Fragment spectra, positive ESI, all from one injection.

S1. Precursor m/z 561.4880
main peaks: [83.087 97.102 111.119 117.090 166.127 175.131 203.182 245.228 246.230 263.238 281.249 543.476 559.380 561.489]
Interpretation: Composition C36H65O4+; not identified further. This scan alone may not settle the call. It comes off at 433 s.

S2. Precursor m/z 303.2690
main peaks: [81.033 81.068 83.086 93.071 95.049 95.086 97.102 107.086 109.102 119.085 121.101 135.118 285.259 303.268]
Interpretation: Composition C21H35O+; not identified further. This scan alone may not settle the call. It comes off at 434 s.
Peak assignments: 81.033 = C5H5O+; 83.086 = C6H11+; 93.071 = C7H9+; 95.049 = C6H7O+; 95.086 = C7H11+; 109.102 = C8H13+ (C13H22O lost); 119.085 = C9H11+ (C12H24O lost); 121.101 = C9H13+ (C12H22O lost); 303.268 = precursor
Candidates for C21H34O [M+H]+, with the chance of each: CCC1C(=O)CC2C3CCC4CCCCC4(C)C3CCC12C (0.05); CC1(C)CC2C3CCC4CCCCC4(C)C3CCC2(C)C1=O (0.05); CCC1CCC2C3CCC4CCCC(=O)C4(C)C3CCC12C (0.05); CCC1CCC2C3CCC4CC(=O)CCC4(C)C3CCC12C (0.03); not listed (0.82)

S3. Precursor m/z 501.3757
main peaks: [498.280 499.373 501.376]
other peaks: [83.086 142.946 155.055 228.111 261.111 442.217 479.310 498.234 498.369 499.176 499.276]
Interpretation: Best ion formula, uncertain: C26H54NaO7+. This ion alone may not settle the call. It comes off at 435 s.

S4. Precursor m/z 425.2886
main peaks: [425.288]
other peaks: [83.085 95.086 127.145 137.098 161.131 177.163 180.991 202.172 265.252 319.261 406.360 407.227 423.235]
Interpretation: Best ion formula, uncertain: C22H42NaO6+. This scan alone may not settle the call. It comes off at 436 s.

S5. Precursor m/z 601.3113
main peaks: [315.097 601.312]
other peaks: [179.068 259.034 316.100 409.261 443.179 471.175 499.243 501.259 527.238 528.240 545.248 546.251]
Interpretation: C28H51NaO10P+; most likely C28H51O10P as [M+Na]+. No structure assigned. It comes off at 438 s.
Peak assignments: 179.068 = C8H12NaO3+; 259.034 = C8H13NaO6P+; 315.097 = C12H21NaO6P+; 443.179 = C19H33NaO8P+ (C9H18O2 lost); 471.175 = C20H33NaO9P+ (C8H18O lost); 499.243 = C23H41NaO8P+ (C5H10O2 lost); 527.238 = C24H41NaO9P+ (C4H10O lost); 545.248 = C24H43NaO10P+ (C4H8 lost); 601.312 = precursor

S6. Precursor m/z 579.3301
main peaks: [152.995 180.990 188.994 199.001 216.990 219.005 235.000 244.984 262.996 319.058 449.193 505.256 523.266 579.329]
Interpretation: Best ion formula, uncertain: C28H52O10P+. It comes off at 438 s.
Peak assignments: 152.995 = C3H6O5P+; 180.990 = C4H6O6P+; 188.994 = C6H6O5P+; 219.005 = C7H8O6P+; 235.000 = C7H8O7P+; 244.984 = C8H6O7P+; 262.996 = C8H8O8P+; 449.193 = C20H34O9P+ (C8H18O lost); 505.256 = C24H42O9P+ (C4H10O lost); 523.266 = C24H44O10P+ (C4H8 lost); 579.329 = precursor

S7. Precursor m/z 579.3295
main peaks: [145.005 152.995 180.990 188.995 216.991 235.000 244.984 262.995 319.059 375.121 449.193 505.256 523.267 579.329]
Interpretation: Best ion formula, uncertain: C28H52O10P+. It comes off at 439 s.
Peak assignments: 145.005 = C5H6O3P+; 152.995 = C3H6O5P+; 180.990 = C4H6O6P+; 188.995 = C6H6O5P+; 235.000 = C7H8O7P+; 244.984 = C8H6O7P+; 262.995 = C8H8O8P+; 449.193 = C20H34O9P+ (C8H18O lost); 505.256 = C24H42O9P+ (C4H10O lost); 523.267 = C24H44O10P+ (C4H8 lost); 579.329 = precursor

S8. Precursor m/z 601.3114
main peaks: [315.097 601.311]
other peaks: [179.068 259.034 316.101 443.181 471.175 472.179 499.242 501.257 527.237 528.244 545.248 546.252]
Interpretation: C28H51NaO10P+; most likely C28H51O10P as [M+Na]+. No structure assigned. It comes off at 440 s.
Peak assignments: 179.068 = C8H12NaO3+; 259.034 = C8H13NaO6P+; 315.097 = C12H21NaO6P+; 443.181 = C19H33NaO8P+ (C9H18O2 lost); 471.175 = C20H33NaO9P+ (C8H18O lost); 499.242 = C23H41NaO8P+ (C5H10O2 lost); 501.257 = C23H43NaO8P+ (C5H8O2 lost); 527.237 = C24H41NaO9P+ (C4H10O lost); 528.244 = C24H42NaO9P+•; 545.248 = C24H43NaO10P+ (C4H8 lost); 601.311 = precursor

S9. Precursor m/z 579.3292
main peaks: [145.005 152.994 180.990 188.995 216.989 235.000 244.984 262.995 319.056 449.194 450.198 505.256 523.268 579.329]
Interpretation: Best ion formula, uncertain: C28H52O10P+. It comes off at 440 s.
Peak assignments: 145.005 = C5H6O3P+; 152.994 = C3H6O5P+; 180.990 = C4H6O6P+; 188.995 = C6H6O5P+; 216.989 = C7H6O6P+; 235.000 = C7H8O7P+; 244.984 = C8H6O7P+; 262.995 = C8H8O8P+; 449.194 = C20H34O9P+ (C8H18O lost); 505.256 = C24H42O9P+ (C4H10O lost); 579.329 = precursor

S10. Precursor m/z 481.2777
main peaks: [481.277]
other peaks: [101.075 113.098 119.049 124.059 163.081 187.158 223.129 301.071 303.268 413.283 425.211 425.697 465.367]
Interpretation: Best ion formula, uncertain: C24H42NaO8+. This ion alone may not settle the call. It comes off at 440 s.

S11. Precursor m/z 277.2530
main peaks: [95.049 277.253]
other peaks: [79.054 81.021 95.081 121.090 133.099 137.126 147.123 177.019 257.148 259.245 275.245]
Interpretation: Best ion formula, uncertain: C19H33O+. It comes off at 442 s.
Peak assignments: 79.054 = C6H7+ (C13H26O lost); 95.049 = C6H7O+ (C13H26 lost); 277.253 = precursor
Candidates, with the chance of each: C=CCCCCCCCC(O)C1CC(O)C(CCCCC)O1 as [M+H-2H2O]+ (0.09); nonadeca-10,13,16-trien-2-one, CCC=CCC=CCC=CCCCCCCCC(C)=O as [M+H]+ (0.05); 1-decoxy-4-propan-2-ylbenzene, CCCCCCCCCCOc1ccc(C(C)C)cc1 as [M+H]+ (0.04); tridecoxybenzene, CCCCCCCCCCCCCOc1ccccc1 as [M+H]+ (in silico) (0.03); not listed (0.79)

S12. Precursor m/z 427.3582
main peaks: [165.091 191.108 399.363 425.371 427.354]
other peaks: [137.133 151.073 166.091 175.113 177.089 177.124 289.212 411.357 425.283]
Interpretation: Best ion formula, uncertain: C29H47O2+. It comes off at 442 s.
Peak assignments: 165.091 = C10H13O2+; 399.363 = C28H47O+ (CO lost); 427.354 = precursor
Candidates for C29H46O2 [M+H]+, with the chance of each: CC(C)=CCCC(C)=CCCC(C)CCCC1(C)CCc2c(C)c(O)c(C)c(C)c2O1 (0.35); C=CC(C(C)CCC=C(C)CCCC(C)C)C1(C)CCc2c(C)c(O)c(C)c(C)c2O1 (0.04); not listed (0.61)

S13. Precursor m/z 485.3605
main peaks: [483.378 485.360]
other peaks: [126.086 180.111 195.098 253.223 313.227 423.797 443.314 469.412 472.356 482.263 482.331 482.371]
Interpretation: Best ion formula, uncertain: C31H49O4+. This scan alone may not settle the call. It comes off at 443 s.

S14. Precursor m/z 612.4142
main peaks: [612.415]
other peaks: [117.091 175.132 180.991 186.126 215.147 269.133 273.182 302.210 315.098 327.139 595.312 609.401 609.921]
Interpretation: By mass alone: 117.091 C6H13O2+. It comes off at 445 s.

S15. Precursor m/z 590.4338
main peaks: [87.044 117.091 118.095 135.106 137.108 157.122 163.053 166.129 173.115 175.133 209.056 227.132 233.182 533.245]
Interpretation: By mass alone: 157.122 C9H17O2+, 117.091 C6H13O2+, 87.044 C4H7O2+. It comes off at 446 s.

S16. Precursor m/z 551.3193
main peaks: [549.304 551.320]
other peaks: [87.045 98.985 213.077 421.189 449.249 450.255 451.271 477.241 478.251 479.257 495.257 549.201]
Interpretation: Best ion formula, uncertain: C28H48NaO9+. It comes off at 449 s.

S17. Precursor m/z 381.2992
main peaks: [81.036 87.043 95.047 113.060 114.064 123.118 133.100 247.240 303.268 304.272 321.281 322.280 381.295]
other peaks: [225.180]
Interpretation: By mass alone: 133.100 C10H13+, 113.060 C6H9O2+, 87.043 C4H7O2+. It comes off at 449 s.

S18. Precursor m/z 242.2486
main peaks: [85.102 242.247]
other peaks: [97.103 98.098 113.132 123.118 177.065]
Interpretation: Best ion formula, uncertain: C15H32NO+. This scan alone may not settle the call. It comes off at 449 s.

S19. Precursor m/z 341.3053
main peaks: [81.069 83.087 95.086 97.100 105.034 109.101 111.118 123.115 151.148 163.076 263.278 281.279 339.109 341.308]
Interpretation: Composition C21H41O3+; not identified further. This scan alone may not settle the call. It comes off at 450 s.
Peak assignments: 81.069 = C6H9+; 95.086 = C7H11+; 97.100 = C7H13+; 109.101 = C8H13+; 151.148 = C11H19+ (C10H22O3 lost); 341.308 = precursor

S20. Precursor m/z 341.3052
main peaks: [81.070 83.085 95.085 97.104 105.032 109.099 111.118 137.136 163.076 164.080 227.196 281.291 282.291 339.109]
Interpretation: Composition C21H41O3+; not identified further. It comes off at 451 s.

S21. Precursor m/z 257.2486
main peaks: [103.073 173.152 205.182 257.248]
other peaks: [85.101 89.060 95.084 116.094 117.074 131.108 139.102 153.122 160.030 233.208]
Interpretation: Composition C16H33O2+; not identified further. This scan alone may not settle the call. It comes off at 452 s.

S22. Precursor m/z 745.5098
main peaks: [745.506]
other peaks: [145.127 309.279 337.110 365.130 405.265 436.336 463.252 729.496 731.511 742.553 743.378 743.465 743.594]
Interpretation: Best ion formula, uncertain: C38H74NaO12+. This scan alone may not settle the call. It comes off at 453 s.

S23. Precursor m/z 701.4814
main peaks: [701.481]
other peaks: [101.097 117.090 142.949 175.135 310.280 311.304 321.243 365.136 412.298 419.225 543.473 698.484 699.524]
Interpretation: Best ion formula, uncertain: C36H70NaO11+. This scan alone may not settle the call. It comes off at 453 s.

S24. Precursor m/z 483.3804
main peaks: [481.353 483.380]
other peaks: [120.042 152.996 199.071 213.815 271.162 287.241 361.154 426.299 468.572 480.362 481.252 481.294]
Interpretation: Best ion formula, uncertain: C30H52NaO3+. This scan alone may not settle the call. It comes off at 459 s.

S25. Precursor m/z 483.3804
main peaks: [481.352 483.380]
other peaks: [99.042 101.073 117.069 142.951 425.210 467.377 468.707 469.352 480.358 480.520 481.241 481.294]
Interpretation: Best ion formula, uncertain: C30H52NaO3+. This scan alone may not settle the call. It comes off at 460 s.

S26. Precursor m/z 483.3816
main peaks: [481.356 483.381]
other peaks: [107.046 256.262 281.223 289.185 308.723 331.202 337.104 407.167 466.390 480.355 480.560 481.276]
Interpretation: Best ion formula, uncertain: C30H52NaO3+. This scan alone may not settle the call. It comes off at 461 s.

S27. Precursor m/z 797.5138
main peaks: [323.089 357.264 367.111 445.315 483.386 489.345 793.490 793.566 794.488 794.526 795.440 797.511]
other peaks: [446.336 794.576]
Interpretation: Not annotated. It comes off at 465 s.

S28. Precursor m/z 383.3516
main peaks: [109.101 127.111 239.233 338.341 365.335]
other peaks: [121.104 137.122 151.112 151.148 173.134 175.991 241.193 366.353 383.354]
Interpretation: Composition C24H47O3+; not identified further. This scan alone may not settle the call. It comes off at 466 s.
Peak assignments: 109.101 = C8H13+; 127.111 = C8H15O+; 151.112 = C10H15O+; 151.148 = C11H19+; 383.354 = precursor

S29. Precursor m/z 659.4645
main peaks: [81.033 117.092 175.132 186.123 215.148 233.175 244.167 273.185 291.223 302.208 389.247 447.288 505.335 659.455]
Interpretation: By mass alone: 81.033 C5H5O+. It comes off at 469 s.

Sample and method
Sample origin: Homo sapiens
Mass spectrometer: maXis
Material: feces
Title: Danone fermentation study
Repository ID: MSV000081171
